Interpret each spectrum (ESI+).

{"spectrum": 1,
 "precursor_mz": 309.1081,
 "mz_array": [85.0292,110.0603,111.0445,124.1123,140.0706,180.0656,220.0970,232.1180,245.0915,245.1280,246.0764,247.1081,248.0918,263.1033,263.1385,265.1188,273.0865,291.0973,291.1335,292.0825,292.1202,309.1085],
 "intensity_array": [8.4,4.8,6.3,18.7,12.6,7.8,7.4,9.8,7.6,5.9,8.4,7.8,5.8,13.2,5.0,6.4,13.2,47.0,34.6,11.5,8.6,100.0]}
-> C14H17N2O6+; most likely C14H16N2O6 as [M+H]+. No structure assigned. It comes off at 1.2 min.

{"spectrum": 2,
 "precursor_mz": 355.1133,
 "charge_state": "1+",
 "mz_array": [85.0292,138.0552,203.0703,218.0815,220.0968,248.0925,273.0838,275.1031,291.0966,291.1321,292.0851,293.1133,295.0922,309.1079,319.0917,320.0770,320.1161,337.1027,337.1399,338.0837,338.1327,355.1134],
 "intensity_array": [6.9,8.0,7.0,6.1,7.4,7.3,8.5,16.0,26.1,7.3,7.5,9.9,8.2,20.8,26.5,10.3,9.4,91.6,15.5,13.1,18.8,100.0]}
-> C15H19N2O8+; most likely C15H18N2O8 as [M+H]+. No structure assigned. It comes off at 0.9 min.

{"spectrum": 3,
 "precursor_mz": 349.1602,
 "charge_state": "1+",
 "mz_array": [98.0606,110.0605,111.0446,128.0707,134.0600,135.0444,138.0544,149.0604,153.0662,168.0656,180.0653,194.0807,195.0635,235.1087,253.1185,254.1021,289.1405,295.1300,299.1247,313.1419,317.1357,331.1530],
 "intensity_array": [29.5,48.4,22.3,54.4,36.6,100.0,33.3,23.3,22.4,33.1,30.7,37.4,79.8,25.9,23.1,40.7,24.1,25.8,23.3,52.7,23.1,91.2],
 "annotation": ["C5H8NO+","C6H8NO+","C6H7O2+","C6H10NO2+","C8H8NO+","C8H7O2+","","C9H9O2+","C7H9N2O2+","C8H10NO3+","C9H10NO3+","","","C12H15N2O3+","C12H17N2O4+ (loss of C2H8O4)","","C12H21N2O6+ (loss of C2H4O2)","C14H19N2O5+ (loss of 3 H2O)","C13H19N2O6+ (loss of CH6O2)","","C13H21N2O7+ (loss of CH4O)",""]}
-> C14H25N2O8+; most likely C14H24N2O8 as [M+H]+. No structure assigned. (p = 0.89). It comes off at 0.9 min.

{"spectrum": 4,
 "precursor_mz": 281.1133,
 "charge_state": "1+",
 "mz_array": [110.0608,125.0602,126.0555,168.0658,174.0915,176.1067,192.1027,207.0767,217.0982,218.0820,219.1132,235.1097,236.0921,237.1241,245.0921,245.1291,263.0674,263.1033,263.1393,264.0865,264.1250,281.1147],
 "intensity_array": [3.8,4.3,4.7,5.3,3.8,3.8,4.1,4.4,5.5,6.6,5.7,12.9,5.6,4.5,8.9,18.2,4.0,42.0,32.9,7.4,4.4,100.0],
 "annotation": ["C6H8NO+","C7H9O2+","C6H8NO2+","C8H10NO3+","C11H12NO+","C11H14NO+","C11H14NO2+ (loss of C2H3NO3)","C10H11N2O3+ (loss of C3H6O2)","C12H13N2O2+ (loss of CH2O2 + H2O)","C12H12NO3+ (loss of CH5NO2)","C12H15N2O2+ (loss of CH2O3)","","C12H14NO4+ (loss of CH3NO)","C12H17N2O3+ (loss of CO2)","C13H13N2O3+ (loss of 2 H2O)","","","C13H15N2O4+ (loss of H2O)","","","","precursor"]}
-> The ion is C13H17N2O5+. A better scan would help confirm this. (p = 0.91). It comes off at 1.2 min.

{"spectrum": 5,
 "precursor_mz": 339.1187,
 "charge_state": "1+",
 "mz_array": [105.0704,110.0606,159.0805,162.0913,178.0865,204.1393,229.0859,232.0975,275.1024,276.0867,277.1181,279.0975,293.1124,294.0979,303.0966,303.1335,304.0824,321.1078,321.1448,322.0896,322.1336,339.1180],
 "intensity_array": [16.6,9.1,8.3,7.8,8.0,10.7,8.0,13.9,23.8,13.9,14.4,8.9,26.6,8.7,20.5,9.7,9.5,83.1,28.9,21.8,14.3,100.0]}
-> Best ion formula, uncertain: C15H19N2O7+. It comes off at 1.4 min.

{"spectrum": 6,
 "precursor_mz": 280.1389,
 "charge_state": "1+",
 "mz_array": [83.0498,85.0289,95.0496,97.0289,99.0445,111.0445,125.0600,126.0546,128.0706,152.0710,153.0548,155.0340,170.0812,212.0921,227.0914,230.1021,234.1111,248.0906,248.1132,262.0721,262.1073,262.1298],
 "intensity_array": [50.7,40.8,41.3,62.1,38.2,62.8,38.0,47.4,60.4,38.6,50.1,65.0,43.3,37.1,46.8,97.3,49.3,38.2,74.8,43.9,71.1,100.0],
 "annotation": ["C5H7O+","C4H5O2+","C6H7O+","C5H5O2+","C5H7O2+","C6H7O2+","C7H9O2+","C6H8NO2+","C6H10NO2+","C8H10NO2+","C8H9O3+","","C8H12NO3+","C10H14NO4+ (loss of CH8O3)","C11H15O5+ (loss of 2 H2O + NH3)","","","","C10H18NO6+ (loss of CH4O)","","","C11H20NO6+ (loss of H2O)"]}
-> C11H22NO7+; most likely C11H21NO7 as [M+H]+. No structure assigned. (p = 0.84). It comes off at 0.9 min.

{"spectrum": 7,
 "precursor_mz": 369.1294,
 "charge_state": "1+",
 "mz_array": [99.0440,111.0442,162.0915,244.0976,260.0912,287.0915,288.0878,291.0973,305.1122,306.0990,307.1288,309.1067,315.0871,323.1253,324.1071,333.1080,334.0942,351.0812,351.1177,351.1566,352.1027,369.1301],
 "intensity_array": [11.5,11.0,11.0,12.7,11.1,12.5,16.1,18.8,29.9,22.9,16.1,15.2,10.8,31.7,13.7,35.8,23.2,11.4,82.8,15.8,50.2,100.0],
 "annotation": ["C5H7O2+","C6H7O2+","C10H12NO+","C14H14NO3+","","","C15H14NO5+ (loss of CH7NO3)","","C12H19NO8+•","C15H16NO6+ (loss of CH5NO2)","","","","C15H19N2O6+ (loss of CH2O2)","","","C16H16NO7+ (loss of H2O + NH3)","","","","C16H18NO8+ (loss of NH3)","precursor"]}
-> Best ion formula, uncertain: C16H21N2O8+. A better scan would help confirm this. (p = 0.86). It comes off at 1.1 min.

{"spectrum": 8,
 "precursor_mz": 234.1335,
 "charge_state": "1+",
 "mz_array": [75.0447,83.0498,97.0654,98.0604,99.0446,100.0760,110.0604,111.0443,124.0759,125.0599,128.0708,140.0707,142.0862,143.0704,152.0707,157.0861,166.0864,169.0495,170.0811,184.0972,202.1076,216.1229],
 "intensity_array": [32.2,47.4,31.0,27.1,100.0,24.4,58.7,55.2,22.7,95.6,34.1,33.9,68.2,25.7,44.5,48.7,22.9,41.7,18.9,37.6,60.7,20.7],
 "annotation": ["C3H7O2+","C5H7O+","C6H9O+","C5H8NO+","C5H7O2+","C5H10NO+","C6H8NO+","C6H7O2+","C7H10NO+","C7H9O2+","C6H10NO2+","C7H10NO2+ (loss of C3H10O3)","C7H12NO2+ (loss of C3H8O3)","C7H11O3+ (loss of C3H9NO2)","C8H10NO2+ (loss of C2H10O3)","C8H13O3+ (loss of C2H7NO2)","C9H12NO2+ (loss of CH8O3)","","C8H12NO3+ (loss of C2H8O2)","C9H14NO3+ (loss of CH6O2)","C9H16NO4+ (loss of CH4O)","C10H18NO4+ (loss of H2O)"]}
-> [M+H]+ of C10H19NO5; a weak lead is N-(4-hydroxy-2,5-dimethoxy-6-methyloxan-3-yl)acetamide, COC1OC(C)C(OC)C(O)C1NC(C)=O or something close to it. (p = 0.50). It comes off at 1.4 min.

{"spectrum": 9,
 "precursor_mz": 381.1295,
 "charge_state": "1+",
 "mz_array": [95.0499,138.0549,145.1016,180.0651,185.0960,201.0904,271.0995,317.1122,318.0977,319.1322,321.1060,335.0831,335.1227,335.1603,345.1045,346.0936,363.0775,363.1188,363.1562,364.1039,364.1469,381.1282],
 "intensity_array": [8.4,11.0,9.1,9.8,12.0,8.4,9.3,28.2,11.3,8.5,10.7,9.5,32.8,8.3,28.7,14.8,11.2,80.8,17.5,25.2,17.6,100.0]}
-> Neutral losses: NH3 to 364.1039, H2O + NH3 to 346.0936. Low-mass fragments fit 145.1016 C11H13+, 95.0499 C6H7O+. It comes off at 1.3 min.

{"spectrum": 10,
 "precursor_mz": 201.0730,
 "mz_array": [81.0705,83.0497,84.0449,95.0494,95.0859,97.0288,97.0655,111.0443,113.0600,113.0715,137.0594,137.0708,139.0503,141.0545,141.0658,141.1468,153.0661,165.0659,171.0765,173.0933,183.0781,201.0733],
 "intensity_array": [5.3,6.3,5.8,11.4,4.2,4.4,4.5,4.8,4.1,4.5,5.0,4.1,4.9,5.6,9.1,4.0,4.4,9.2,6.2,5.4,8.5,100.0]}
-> Best ion formula, uncertain: C7H14NaO5+. It comes off at 0.9 min.

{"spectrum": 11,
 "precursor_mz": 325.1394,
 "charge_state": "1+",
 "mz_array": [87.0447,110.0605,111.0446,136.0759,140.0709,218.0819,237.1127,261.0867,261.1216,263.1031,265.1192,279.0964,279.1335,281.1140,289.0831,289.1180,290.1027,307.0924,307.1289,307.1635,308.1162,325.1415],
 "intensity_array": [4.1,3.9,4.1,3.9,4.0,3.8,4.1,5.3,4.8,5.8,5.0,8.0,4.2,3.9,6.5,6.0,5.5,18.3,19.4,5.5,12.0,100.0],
 "annotation": ["C4H7O2+","C6H8NO+","C6H7O2+","C8H10NO+","C7H10NO2+","C12H12NO3+","C13H17O4+ (loss of C2H4N2O2)","","","C13H15N2O4+ (loss of C2H6O2)","C13H17N2O4+ (loss of C2H4O2)","","","C13H17N2O5+ (loss of C2H4O)","","","C15H16NO5+ (loss of H2O + NH3)","","C15H19N2O5+ (loss of H2O)","","","precursor"]}
-> C15H21N2O6+; most likely C15H20N2O6 as [M+H]+. No structure assigned. (p = 0.74). It comes off at 1.0 min.

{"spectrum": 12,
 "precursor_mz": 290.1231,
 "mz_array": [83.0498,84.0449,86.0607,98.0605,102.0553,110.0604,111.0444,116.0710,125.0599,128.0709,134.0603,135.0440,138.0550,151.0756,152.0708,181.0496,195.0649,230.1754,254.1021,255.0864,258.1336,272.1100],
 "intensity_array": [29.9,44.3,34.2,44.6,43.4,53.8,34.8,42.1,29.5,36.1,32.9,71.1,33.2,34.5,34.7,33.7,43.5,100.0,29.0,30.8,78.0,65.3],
 "annotation": ["C5H7O+","C4H6NO+","C4H8NO+","C5H8NO+","C4H8NO2+","C6H8NO+","C6H7O2+","C5H10NO2+","C7H9O2+","C6H10NO2+","C8H8NO+","C8H7O2+","C7H8NO2+","C9H11O2+","C8H10NO2+","C9H9O4+","C10H11O4+ (loss of C2H9NO3)","","","C12H15O6+ (loss of H2O + NH3)","",""]}
-> Best ion formula, uncertain: C12H20NO7+. (p = 0.83). It comes off at 1.0 min.

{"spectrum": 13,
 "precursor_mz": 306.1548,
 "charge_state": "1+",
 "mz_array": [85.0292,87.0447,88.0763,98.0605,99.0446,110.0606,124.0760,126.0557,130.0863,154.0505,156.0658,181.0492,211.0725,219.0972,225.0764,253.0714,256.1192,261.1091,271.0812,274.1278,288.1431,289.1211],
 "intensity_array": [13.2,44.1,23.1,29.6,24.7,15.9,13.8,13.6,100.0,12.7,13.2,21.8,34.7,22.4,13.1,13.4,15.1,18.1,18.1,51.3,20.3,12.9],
 "annotation": ["C4H5O2+","C4H7O2+","C4H10NO+","C5H8NO+","C5H7O2+","C6H8NO+","C7H10NO+","C6H8NO2+","C6H12NO2+","C7H8NO3+","C7H10NO3+","","","","C11H13O5+ (loss of C2H11NO2)","","C12H18NO5+ (loss of CH6O2)","","","","",""]}
-> Best ion formula, uncertain: C13H24NO7+. (p = 0.75). It comes off at 1.0 min.

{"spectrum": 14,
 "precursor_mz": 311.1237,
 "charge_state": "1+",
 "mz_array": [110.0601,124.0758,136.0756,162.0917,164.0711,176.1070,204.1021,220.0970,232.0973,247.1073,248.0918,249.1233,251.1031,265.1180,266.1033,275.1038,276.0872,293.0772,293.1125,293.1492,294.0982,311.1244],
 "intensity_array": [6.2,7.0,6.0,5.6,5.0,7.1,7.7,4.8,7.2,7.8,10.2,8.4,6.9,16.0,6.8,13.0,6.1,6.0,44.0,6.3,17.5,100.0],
 "annotation": ["C6H8NO+","C7H10NO+","C8H10NO+","C10H12NO+","C9H10NO2+","C11H14NO+","C12H14NO2+","C12H14NO3+ (loss of C2H5NO3)","C13H14NO3+ (loss of CH5NO3)","","C13H14NO4+ (loss of CH5NO2)","C13H17N2O3+ (loss of CH2O3)","C12H15N2O4+ (loss of C2H4O2)","","C13H16NO5+ (loss of CH3NO)","C14H15N2O4+ (loss of 2 H2O)","C14H14NO5+ (loss of H2O + NH3)","","","","C14H16NO6+ (loss of NH3)","precursor"]}
-> C14H19N2O6+; most likely C14H18N2O6 as [M+H]+. No structure assigned. (p = 0.86). It comes off at 1.3 min.

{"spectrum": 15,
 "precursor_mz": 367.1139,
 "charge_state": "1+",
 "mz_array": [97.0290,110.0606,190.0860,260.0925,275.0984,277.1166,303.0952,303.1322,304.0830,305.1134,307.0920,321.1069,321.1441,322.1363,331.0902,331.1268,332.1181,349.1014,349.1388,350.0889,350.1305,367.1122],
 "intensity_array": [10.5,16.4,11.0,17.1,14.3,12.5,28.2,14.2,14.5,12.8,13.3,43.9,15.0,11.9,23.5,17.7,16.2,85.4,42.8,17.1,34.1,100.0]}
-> Neutral losses: NH3 to 350.0889. Low-mass fragments fit 110.0606 C6H8NO+, 97.0290 C5H5O2+. It comes off at 1.1 min.

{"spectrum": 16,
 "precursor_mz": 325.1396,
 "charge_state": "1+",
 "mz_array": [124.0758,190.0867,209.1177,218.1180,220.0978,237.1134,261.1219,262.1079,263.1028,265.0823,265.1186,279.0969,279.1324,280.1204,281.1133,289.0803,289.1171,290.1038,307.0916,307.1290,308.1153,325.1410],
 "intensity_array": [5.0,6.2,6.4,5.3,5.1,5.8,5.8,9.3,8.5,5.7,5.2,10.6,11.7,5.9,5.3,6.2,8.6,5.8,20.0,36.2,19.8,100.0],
 "annotation": ["C7H10NO+","C11H12NO2+","C12H17O3+","C13H16NO2+","C12H14NO3+","C13H17O4+ (loss of C2H4N2O2)","","C14H16NO4+ (loss of CH5NO2)","C13H15N2O4+ (loss of C2H6O2)","C12H13N2O5+ (loss of C3H8O)","C13H17N2O4+ (loss of C2H4O2)","","","","C13H17N2O5+ (loss of C2H4O)","","","C15H16NO5+ (loss of H2O + NH3)","","C15H19N2O5+ (loss of H2O)","","precursor"]}
-> C15H21N2O6+; most likely C15H20N2O6 as [M+H]+. No structure assigned. (p = 0.74). It comes off at 1.4 min.

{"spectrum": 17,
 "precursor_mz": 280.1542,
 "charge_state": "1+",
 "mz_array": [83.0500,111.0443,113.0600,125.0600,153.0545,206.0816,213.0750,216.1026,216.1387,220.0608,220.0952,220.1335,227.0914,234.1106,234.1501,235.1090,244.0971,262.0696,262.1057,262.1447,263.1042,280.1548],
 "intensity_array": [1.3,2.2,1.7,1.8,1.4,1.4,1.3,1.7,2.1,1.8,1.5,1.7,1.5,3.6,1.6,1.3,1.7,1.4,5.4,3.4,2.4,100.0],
 "annotation": ["C5H7O+","C6H7O2+","C6H9O2+","C7H9O2+","C8H9O3+","C11H12NO3+ (loss of C4H10O)","","C13H14NO2+ (loss of C2H8O2)","C14H18NO+ (loss of CH2O2 + H2O)","","","C13H18NO2+ (loss of C2H4O2)","","","C14H20NO2+ (loss of CH2O2)","","","","","C15H20NO3+ (loss of H2O)","","precursor"]}
-> Best ion formula, uncertain: C15H22NO4+. (p = 0.90). It comes off at 1.3 min.

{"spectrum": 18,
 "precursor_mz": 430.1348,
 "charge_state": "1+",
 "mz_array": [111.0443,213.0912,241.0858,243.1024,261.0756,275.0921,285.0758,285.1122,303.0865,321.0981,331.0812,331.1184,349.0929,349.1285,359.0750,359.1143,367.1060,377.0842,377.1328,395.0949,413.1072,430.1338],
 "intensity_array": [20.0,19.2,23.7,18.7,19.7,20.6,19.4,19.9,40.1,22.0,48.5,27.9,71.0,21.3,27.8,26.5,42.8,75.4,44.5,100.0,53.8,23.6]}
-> The ion is C18H24NO11+. It comes off at 1.1 min.

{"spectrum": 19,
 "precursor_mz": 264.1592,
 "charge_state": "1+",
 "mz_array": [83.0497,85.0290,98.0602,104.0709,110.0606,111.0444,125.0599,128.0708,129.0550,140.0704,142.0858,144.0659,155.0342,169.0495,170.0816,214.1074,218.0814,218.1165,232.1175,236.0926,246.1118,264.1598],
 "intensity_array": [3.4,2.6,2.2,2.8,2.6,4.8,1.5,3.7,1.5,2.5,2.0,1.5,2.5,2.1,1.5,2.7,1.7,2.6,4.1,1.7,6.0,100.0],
 "annotation": ["C5H7O+","C4H5O2+","C5H8NO+","C4H10NO2+","C6H8NO+","C6H7O2+","C7H9O2+","C6H10NO2+","C6H9O3+","C7H10NO2+","C7H12NO2+","C6H10NO3+","","","C8H12NO3+ (loss of C7H10)","","","","","","","precursor"]}
-> The ion is C15H22NO3+. (p = 0.95). It comes off at 1.3 min.

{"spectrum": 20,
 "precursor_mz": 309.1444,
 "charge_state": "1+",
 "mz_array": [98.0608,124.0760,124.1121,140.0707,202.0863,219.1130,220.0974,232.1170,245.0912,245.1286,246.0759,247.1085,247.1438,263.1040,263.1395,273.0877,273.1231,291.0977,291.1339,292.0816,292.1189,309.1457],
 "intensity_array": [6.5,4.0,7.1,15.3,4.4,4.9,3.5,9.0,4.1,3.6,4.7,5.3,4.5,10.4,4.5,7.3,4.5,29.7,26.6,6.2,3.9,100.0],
 "annotation": ["C5H8NO+","C7H10NO+","C8H14N+","C7H10NO2+","C12H12NO2+","C12H15N2O2+ (loss of C3H6O3)","C12H14NO3+ (loss of C3H7NO2)","","","C14H17N2O2+ (loss of CH2O2 + H2O)","","C13H15N2O3+ (loss of C2H6O2)","","C13H15N2O4+ (loss of C2H6O)","C14H19N2O3+ (loss of CH2O2)","","","","C15H19N2O4+ (loss of H2O)","","C15H18NO5+ (loss of NH3)","precursor"]}
-> The ion is C15H21N2O5+. (p = 0.99). It comes off at 1.3 min.

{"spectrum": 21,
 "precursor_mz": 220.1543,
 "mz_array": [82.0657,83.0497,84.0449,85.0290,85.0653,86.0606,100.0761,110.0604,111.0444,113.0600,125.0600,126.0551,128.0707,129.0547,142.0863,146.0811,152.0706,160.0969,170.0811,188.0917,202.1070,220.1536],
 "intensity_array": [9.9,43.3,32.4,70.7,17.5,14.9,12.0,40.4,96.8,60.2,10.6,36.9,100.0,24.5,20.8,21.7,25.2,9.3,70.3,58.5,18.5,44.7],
 "annotation": ["C5H8N+","C5H7O+","C4H6NO+","C4H5O2+","C5H9O+","C4H8NO+","C5H10NO+","C6H8NO+","C6H7O2+","C6H9O2+","C7H9O2+ (loss of C3H13NO2)","","","","C7H12NO2+ (loss of C3H10O2)","C6H12NO3+ (loss of C4H10O)","","C7H14NO3+ (loss of C3H8O)","","","","precursor"]}
-> C10H22NO4+; most likely C10H21NO4 as [M+H]+. No structure assigned. (p = 0.79). It comes off at 1.0 min.

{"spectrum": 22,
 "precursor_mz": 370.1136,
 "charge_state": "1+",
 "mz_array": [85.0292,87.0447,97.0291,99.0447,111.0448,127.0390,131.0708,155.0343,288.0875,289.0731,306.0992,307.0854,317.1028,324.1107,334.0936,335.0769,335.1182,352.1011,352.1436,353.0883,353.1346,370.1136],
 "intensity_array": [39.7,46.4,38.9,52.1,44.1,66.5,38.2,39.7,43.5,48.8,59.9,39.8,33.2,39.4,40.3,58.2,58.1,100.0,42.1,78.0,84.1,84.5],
 "annotation": ["C4H5O2+","C4H7O2+","C5H5O2+","C5H7O2+","C6H7O2+","C6H7O3+","C6H11O3+","C7H7O4+","C15H14NO5+ (loss of CH6O4)","","C15H16NO6+ (loss of CH2O2 + H2O)","","","","C16H16NO7+ (loss of 2 H2O)","C16H15O8+ (loss of H2O + NH3)","","","","C16H17O9+ (loss of NH3)","","precursor"]}
-> The ion is C16H20NO9+. This ion alone may not settle the call. (p = 0.91). It comes off at 1.0 min.

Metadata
Source given for the study: environmental samples
Instrument: Q Exactive
Preparation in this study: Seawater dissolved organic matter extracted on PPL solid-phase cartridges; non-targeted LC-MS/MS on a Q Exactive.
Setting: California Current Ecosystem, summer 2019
Extract: PPL solid-phase extraction
Material: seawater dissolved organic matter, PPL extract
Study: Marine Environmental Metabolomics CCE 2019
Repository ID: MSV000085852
